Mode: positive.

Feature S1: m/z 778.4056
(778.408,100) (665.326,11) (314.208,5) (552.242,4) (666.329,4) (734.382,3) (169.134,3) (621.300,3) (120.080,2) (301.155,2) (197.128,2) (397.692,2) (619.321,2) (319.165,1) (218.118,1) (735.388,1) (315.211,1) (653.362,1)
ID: [M+Na]+ of C38H57N7O9; a weak lead is CCC(C)C1NC(=O)C(C(C)C)NC(=O)C(C(C)O)NC(=O)C(Cc2c[nH]c3ccccc23)NC(=O)C(NC(C)=O)C(C)OC(=O)C(CC(C)C)NC1=O or something close to it. Another ion of the same compound would help confirm this. Elutes at 8.2 min.
Fragment ions: 120.080: C8H10N+ | 169.134: C9H17N2O+ | 218.118: C13H16NO2+ | 778.408: precursor

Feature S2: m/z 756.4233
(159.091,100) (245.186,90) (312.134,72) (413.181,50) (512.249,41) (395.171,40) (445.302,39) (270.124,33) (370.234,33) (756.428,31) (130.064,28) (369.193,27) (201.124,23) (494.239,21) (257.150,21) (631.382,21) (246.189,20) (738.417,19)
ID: [M+H]+ of C38H57N7O9; a weak lead is CCC(C)C1NC(=O)C(C(C)C)NC(=O)C(C(C)O)NC(=O)C(Cc2c[nH]c3ccccc23)NC(=O)C(NC(C)=O)C(C)OC(=O)C(CC(C)C)NC1=O or something close to it. Elutes at 8.2 min.
Possible structures for C38H57N7O9 [M+H]+ (probability): 0.38 CCC(C)C1NC(=O)C(C(C)C)NC(=O)C(C(C)O)NC(=O)C(Cc2c[nH]c3ccccc23)NC(=O)C(NC(C)=O)C(C)OC(=O)C(CC(C)C)NC1=O | 0.62 other
Fragment ions: 130.064: C9H8N+ | 159.091: C10H11N2+ | 201.124: C9H17N2O3+ | 738.417: C38H56N7O8+ (loss of H2O) | 756.428: precursor

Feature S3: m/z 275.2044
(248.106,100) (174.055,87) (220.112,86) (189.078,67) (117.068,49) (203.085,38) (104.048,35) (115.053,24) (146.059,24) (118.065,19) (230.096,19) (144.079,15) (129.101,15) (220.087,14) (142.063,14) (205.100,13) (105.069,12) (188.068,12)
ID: Reads as calcium adduct ion (CaC17H31+). Elutes at 8.3 min.

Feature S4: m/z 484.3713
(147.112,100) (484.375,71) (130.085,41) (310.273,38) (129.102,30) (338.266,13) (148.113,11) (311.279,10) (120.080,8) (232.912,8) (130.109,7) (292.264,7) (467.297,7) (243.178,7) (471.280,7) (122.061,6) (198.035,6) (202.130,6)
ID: C26H50N3O5+; most likely C26H49N3O5 as [M+H]+. No structure assigned. Elutes at 8.4 min.
Fragment ions: 120.080: C8H10N+ | 122.061: C7H8NO+ | 130.085: C6H12NO2+ | 147.112: C6H15N2O2+ | 292.264: C19H34NO+ (loss of C7H16N2O4) | 310.273: C19H36NO2+ (loss of C7H14N2O3) | 484.375: precursor

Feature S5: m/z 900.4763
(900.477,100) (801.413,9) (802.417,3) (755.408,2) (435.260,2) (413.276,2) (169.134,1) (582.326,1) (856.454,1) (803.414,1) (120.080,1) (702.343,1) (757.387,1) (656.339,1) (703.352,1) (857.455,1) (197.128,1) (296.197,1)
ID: C46H67N7NaO10+; most likely C46H67N7O10 as [M+Na]+. No structure assigned. Elutes at 8.5 min.
Possible structures for C46H67N7O10 [M+Na]+ (probability): 0.06 CC(C)C(NC(=O)C(NC(=O)C(NC(=O)C1CCCN1C(=O)C(Cc1ccccc1)NC(=O)C(NC(=O)C(NC(=O)Cc1ccccc1)C(C)C)C(C)O)C(C)C)C(C)C)C(=O)O (in silico) | 0.05 CCCC(=O)NC(Cc1ccccc1)C(=O)NC(C(=O)NC(Cc1ccccc1)C(=O)N1CCCC1C(=O)NC(C(=O)NC(C(=O)NC(C(=O)O)C(C)C)C(C)C)C(C)C)C(C)O (in silico) | 0.89 other
Fragment ions: 120.080: C8H10N+ | 169.134: C9H17N2O+ | 900.477: precursor

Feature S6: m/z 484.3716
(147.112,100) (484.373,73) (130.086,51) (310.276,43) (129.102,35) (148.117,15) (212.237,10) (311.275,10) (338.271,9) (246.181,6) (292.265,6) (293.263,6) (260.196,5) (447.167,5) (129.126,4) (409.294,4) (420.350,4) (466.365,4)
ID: C26H50N3O5+; most likely C26H49N3O5 as [M+H]+. No structure assigned. Elutes at 8.5 min.
Fragment ions: 129.126: C8H17O+ | 130.086: C6H12NO2+ | 147.112: C6H15N2O2+ | 212.237: C14H30N+ | 260.196: C12H26N3O3+ | 292.265: C19H34NO+ (loss of C7H16N2O4) | 310.276: C19H36NO2+ (loss of C7H14N2O3) | 311.275: C23H35+ (loss of C3H15N3O5) | 409.294: C24H41O5+ (loss of C2H9N3) | 484.373: precursor

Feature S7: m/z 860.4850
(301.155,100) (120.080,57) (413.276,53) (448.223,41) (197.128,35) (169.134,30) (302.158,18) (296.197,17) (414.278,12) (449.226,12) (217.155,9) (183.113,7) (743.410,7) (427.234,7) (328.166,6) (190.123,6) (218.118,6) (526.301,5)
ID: [M+H]+ of C46H65N7O9; a weak lead is xentrivalpeptide A, CC(C)C(NC(=O)Cc1ccccc1)C(=O)NC1C(=O)NC(Cc2ccccc2)C(=O)N2CCCC2C(=O)NC(C(C)C)C(=O)NC(C(C)C)C(=O)NC(C(C)C)C(=O)OC1C or something close to it. Elutes at 8.8 min.
Possible structures for C46H65N7O9 [M+H]+ (probability): 0.14 xentrivalpeptide A, CC(C)C(NC(=O)Cc1ccccc1)C(=O)NC1C(=O)NC(Cc2ccccc2)C(=O)N2CCCC2C(=O)NC(C(C)C)C(=O)NC(C(C)C)C(=O)NC(C(C)C)C(=O)OC1C | 0.86 other
Fragment ions: 120.080: C8H10N+ | 169.134: C9H17N2O+ | 183.113: C9H15N2O2+ | 190.123: C12H16NO+ | 197.128: C10H17N2O2+ | 218.118: C13H16NO2+

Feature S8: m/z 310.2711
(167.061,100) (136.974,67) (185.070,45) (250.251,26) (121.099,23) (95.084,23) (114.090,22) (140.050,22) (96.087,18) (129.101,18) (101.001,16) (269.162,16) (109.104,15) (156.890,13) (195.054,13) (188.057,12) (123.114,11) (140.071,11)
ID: Tentative composition C19H36NO2+. This scan alone may not settle the call. Some main peaks are unassigned, so the spectrum may be mixed. Elutes at 8.8 min.

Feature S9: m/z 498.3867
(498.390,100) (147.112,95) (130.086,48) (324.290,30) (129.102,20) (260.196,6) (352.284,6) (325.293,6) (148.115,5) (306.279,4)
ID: C27H52N3O5+; most likely C27H51N3O5 as [M+H]+. No structure assigned. Elutes at 8.9 min.
Fragment ions: 130.086: C6H12NO2+ | 147.112: C6H15N2O2+ | 324.290: C20H38NO2+ (loss of C7H14N2O3) | 352.284: C21H38NO3+ (loss of C6H14N2O2) | 498.390: precursor

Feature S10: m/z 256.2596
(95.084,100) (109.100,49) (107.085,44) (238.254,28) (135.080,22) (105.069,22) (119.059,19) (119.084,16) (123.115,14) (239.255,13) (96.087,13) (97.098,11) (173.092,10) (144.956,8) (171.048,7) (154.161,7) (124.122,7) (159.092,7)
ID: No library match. Formula candidates: C16H34NO+, score 0.32. Elutes at 9.0 min.

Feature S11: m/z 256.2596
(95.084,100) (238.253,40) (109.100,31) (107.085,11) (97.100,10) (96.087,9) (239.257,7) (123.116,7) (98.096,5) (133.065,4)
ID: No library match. Formula candidates: C16H34NO+, score 0.27. Elutes at 9.1 min.

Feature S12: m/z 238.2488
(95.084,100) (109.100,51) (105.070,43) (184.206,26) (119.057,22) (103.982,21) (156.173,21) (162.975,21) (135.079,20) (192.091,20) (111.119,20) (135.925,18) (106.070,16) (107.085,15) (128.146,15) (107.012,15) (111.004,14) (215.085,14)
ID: Tentative composition C16H32N+. This scan alone may not settle the call. Some main peaks are unassigned, so the spectrum may be mixed. Elutes at 9.1 min.

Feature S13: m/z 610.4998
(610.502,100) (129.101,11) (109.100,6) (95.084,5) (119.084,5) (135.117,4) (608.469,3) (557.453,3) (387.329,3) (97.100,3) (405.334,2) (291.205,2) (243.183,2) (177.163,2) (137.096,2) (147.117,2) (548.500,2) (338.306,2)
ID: Tentative composition C36H68NO6+. Elutes at 9.2 min.
Fragment ions: 95.084: C7H11+ | 97.100: C7H13+ | 109.100: C8H13+ | 119.084: C9H11+ | 135.117: C10H15+ | 137.096: C9H13O+ | 147.117: C11H15+ | 177.163: C13H21+ | 338.306: C21H40NO2+ | 405.334: C26H45O3+ | 548.500: C35H66NO3+ (loss of CH2O3) | 557.453: C36H61O4+ (loss of 2 H2O + NH3) | 610.502: precursor

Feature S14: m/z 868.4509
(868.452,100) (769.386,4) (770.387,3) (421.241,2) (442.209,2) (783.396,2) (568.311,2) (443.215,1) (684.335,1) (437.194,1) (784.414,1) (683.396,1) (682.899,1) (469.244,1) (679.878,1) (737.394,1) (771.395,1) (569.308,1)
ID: Tentative composition C45H63N7NaO9+. Elutes at 9.3 min.
Possible structures for C45H63N7O9 [M+Na]+ (probability): 0.23 Xentrivalpeptide O, CCC1NC(=O)C(C(C)C)NC(=O)C2CCCN2C(=O)C(Cc2ccccc2)NC(=O)C(NC(=O)C(NC(=O)Cc2ccccc2)C(C)C)C(C)OC(=O)C(C(C)C)NC1=O | 0.77 other

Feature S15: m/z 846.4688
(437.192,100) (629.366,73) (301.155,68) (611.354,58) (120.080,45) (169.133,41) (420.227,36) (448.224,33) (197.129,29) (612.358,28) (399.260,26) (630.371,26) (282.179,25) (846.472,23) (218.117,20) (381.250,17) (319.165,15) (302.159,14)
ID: [M+H]+ of C45H63N7O9; a weak lead is Xentrivalpeptide O, CCC1NC(=O)C(C(C)C)NC(=O)C2CCCN2C(=O)C(Cc2ccccc2)NC(=O)C(NC(=O)C(NC(=O)Cc2ccccc2)C(C)C)C(C)OC(=O)C(C(C)C)NC1=O or something close to it. Elutes at 9.4 min.
Possible structures for C45H63N7O9 [M+H]+ (probability): 0.66 Xentrivalpeptide O, CCC1NC(=O)C(C(C)C)NC(=O)C2CCCN2C(=O)C(Cc2ccccc2)NC(=O)C(NC(=O)C(NC(=O)Cc2ccccc2)C(C)C)C(C)OC(=O)C(C(C)C)NC1=O | 0.34 other
Fragment ions: 120.080: C8H10N+ | 169.133: C9H17N2O+ | 218.117: C13H16NO2+ | 282.179: C14H24N3O3+ | 846.472: precursor

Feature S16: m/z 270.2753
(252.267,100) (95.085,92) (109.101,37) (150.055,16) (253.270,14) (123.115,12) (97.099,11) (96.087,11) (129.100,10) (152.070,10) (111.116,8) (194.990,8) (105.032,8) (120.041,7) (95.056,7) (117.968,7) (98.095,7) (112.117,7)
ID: Tentative composition C17H36NO+. This scan alone may not settle the call. Elutes at 9.4 min.
Fragment ions: 95.085: C7H11+ (loss of C10H25NO) | 97.099: C7H13+ (loss of C10H23NO) | 98.095: C6H12N+ (loss of C11H24O) | 109.101: C8H13+ (loss of C9H23NO) | 111.116: C8H15+ (loss of C9H21NO) | 123.115: C9H15+ (loss of C8H21NO) | 252.267: C17H34N+ (loss of H2O)

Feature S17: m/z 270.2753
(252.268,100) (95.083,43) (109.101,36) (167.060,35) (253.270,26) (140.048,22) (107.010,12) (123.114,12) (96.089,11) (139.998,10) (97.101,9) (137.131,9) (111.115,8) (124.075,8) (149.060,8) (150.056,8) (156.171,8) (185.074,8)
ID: Tentative composition C17H36NO+. Elutes at 9.4 min.
Fragment ions: 95.083: C7H11+ (loss of C10H25NO) | 97.101: C7H13+ (loss of C10H23NO) | 109.101: C8H13+ (loss of C9H23NO) | 111.115: C8H15+ (loss of C9H21NO) | 123.114: C9H15+ (loss of C8H21NO) | 137.131: C10H17+ (loss of C7H19NO) | 252.268: C17H34N+ (loss of H2O)

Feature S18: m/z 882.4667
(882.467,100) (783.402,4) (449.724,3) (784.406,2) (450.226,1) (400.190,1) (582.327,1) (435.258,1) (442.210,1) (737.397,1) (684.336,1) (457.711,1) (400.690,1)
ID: [M+Na]+ of C46H65N7O9; a weak lead is xentrivalpeptide A, CC(C)C(NC(=O)Cc1ccccc1)C(=O)NC1C(=O)NC(Cc2ccccc2)C(=O)N2CCCC2C(=O)NC(C(C)C)C(=O)NC(C(C)C)C(=O)NC(C(C)C)C(=O)OC1C or something close to it. Another ion of the same compound would help confirm this. Elutes at 9.7 min.

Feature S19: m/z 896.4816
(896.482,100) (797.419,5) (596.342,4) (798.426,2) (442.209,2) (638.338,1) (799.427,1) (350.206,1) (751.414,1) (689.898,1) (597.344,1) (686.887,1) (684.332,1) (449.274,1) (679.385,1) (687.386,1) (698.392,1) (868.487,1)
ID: Tentative composition C47H67N7NaO9+. Elutes at 9.8 min.
Possible structures for C47H67N7O9 [M+Na]+ (probability): 0.45 Xentrivalpeptide N, CCC(C)C1NC(=O)C(C(C)C)NC(=O)C2CCCN2C(=O)C(Cc2ccccc2)NC(=O)C(NC(=O)C(NC(=O)Cc2ccccc2)C(C)C)C(C)OC(=O)C(C(C)C)NC1=O | 0.55 other
Fragment ions: 868.487: C46H67N7NaO8+ (loss of CO) | 896.482: precursor

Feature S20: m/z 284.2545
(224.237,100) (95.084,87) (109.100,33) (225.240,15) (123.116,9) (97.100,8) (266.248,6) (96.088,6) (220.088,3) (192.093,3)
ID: Tentative composition C17H34NO2+. This scan alone may not settle the call. Elutes at 10.3 min.
Fragment ions: 95.084: C7H11+ (loss of C10H23NO2) | 97.100: C7H13+ (loss of C10H21NO2) | 109.100: C8H13+ (loss of C9H21NO2) | 123.116: C9H15+ (loss of C8H19NO2) | 224.237: C15H30N+ (loss of C2H4O2) | 266.248: C17H32NO+ (loss of H2O)

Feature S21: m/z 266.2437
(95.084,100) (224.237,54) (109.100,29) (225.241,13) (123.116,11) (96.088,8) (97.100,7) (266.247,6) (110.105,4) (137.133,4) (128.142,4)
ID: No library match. Formula candidates: C17H32NO+, score 0.38. Small ions: 97.100 C7H13+. Elutes at 10.3 min.

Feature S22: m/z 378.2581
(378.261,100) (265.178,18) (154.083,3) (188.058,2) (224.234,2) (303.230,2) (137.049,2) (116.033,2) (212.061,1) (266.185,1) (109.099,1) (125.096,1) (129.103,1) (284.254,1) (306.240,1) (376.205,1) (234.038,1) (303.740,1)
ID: Tentative composition C20H37NNaO4+. Another ion of the same compound would help confirm this. Elutes at 10.3 min.
Fragment ions: 116.033: C4H6NO3+ | 125.096: C8H13O+ | 154.083: C6H13NNaO2+ | 224.234: C15H30N+ (loss of C5H7NaO4) | 284.254: C17H34NO2+ (loss of C3H3NaO2) | 378.261: precursor

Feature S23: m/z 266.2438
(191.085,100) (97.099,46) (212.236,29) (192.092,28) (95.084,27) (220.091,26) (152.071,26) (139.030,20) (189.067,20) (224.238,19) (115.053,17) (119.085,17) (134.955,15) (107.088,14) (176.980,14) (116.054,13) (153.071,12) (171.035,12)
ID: Tentative composition C17H32NO+. This scan alone may not settle the call. Some main peaks are unassigned, so the spectrum may be mixed. Elutes at 10.4 min.

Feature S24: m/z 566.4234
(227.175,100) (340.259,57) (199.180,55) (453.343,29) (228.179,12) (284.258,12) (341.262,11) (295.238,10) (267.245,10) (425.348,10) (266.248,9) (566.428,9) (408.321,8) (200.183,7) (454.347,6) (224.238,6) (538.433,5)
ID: [M+H]+ of C30H55N5O5; a weak lead is Viscumamide, CCC(C)C1NC(=O)C(CC(C)C)NC(=O)C(C(C)CC)NC(=O)C(CC(C)C)NC(=O)C(CC(C)C)NC1=O or something close to it. Elutes at 10.5 min.
Possible structures for C30H55N5O5 [M+H]+ (probability): 0.19 CC(C)CC1NC(=O)C(CC(C)C)NC(=O)C(CC(C)C)NC(=O)C(CC(C)C)NC(=O)C(CC(C)C)NC1=O | 0.13 Viscumamide, CCC(C)C1NC(=O)C(CC(C)C)NC(=O)C(C(C)CC)NC(=O)C(CC(C)C)NC(=O)C(CC(C)C)NC1=O | 0.07 Clavatustide C, CCC(C)C1NC(=O)C(CC(C)C)NC(=O)C(CC(C)C)NC(=O)C(CC(C)C)NC(=O)C(C(C)CC)NC1=O | 0.07 Cyclo-(L-Ile-Leu-Leu-Leu-Leu), CCC(C)C1NC(=O)C(CC(C)C)NC(=O)C(CC(C)C)NC(=O)C(CC(C)C)NC(=O)C(CC(C)C)NC1=O | 0.54 other
Fragment ions: 199.180: C11H23N2O+ | 224.238: C15H30N+ | 227.175: C12H23N2O2+ | 266.248: C17H32NO+ | 267.245: C16H31N2O+ | 284.258: C17H34NO2+ | 340.259: C18H34N3O3+ | 538.433: C29H56N5O4+ (loss of CO) | 566.428: precursor

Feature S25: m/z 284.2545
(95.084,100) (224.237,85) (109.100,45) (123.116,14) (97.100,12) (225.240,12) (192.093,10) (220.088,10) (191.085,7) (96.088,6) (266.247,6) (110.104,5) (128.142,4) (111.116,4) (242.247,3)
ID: Tentative composition C17H34NO2+. This scan alone may not settle the call. Elutes at 10.6 min.
Fragment ions: 95.084: C7H11+ (loss of C10H23NO2) | 97.100: C7H13+ (loss of C10H21NO2) | 109.100: C8H13+ (loss of C9H21NO2) | 123.116: C9H15+ (loss of C8H19NO2) | 224.237: C15H30N+ (loss of C2H4O2) | 266.247: C17H32NO+ (loss of H2O)

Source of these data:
Sample origin: Photorhabdus or Xenorhabdus
Mass spectrometer: impact
Preparation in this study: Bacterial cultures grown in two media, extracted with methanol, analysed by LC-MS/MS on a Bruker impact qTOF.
Material: bacterial culture extract
Method: Bruker impact qTOF LC-MS/MS
Extract: methanol
Data set: PhotoXeno Thai screen
Accession: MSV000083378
